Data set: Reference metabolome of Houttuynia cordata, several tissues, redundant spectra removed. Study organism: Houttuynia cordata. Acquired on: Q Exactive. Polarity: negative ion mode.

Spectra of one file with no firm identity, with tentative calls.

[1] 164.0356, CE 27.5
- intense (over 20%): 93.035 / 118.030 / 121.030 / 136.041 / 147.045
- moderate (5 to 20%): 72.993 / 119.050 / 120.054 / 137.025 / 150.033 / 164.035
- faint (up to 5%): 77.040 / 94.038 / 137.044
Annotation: Ion formula probably C8H6NO3-. The call may need more than this one scan. (p = 0.57).
Fragment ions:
164.035: C8H6NO3- (precursor)
137.025: C7H5O3- (loss of HCN)
136.041: C7H6NO2- (loss of CO)
121.030: C7H5O2- (loss of HNCO)
118.030: C7H4NO- (loss of CH2O2)
93.035: C6H5O- (loss of C2HNO2)
77.040: C6H5- (loss of C2HNO3)
72.993: C2HO3- (loss of C6H5N)

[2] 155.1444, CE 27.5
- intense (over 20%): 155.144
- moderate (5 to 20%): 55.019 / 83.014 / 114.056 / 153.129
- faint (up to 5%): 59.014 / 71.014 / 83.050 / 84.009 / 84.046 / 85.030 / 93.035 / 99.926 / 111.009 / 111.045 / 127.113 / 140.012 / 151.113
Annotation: Likely formula C10H20O ([M-H]-, ion C10H19O-).

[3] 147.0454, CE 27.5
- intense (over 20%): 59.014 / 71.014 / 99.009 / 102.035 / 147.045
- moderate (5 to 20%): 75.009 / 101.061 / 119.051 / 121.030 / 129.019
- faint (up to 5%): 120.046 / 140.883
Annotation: Ion formula probably C9H7O2-.

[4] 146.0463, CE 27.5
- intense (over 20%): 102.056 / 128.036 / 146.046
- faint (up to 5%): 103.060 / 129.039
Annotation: Precursor loses H2O to 128.036, CO2 to 102.056. Low-mass fragments fit 128.036 C5H6NO3-, 102.056 C4H8NO2-.

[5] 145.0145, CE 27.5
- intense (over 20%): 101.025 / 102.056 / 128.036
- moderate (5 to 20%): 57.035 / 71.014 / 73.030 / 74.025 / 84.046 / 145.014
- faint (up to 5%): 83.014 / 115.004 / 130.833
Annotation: Ion formula C5H5O5-; adduct and structure open. Some main peaks are unassigned, so the spectrum may be mixed.

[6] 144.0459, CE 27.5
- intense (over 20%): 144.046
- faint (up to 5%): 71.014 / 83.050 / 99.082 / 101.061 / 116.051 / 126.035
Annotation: Likely formula C9H7NO ([M-H]-, ion C9H6NO-).

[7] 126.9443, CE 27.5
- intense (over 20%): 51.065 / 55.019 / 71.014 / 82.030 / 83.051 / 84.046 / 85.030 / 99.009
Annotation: Unknown.

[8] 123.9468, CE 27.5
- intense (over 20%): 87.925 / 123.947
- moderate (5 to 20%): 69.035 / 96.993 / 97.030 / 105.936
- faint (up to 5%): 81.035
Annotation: Reads as inorganic or metal-containing ion. (p = 0.80)
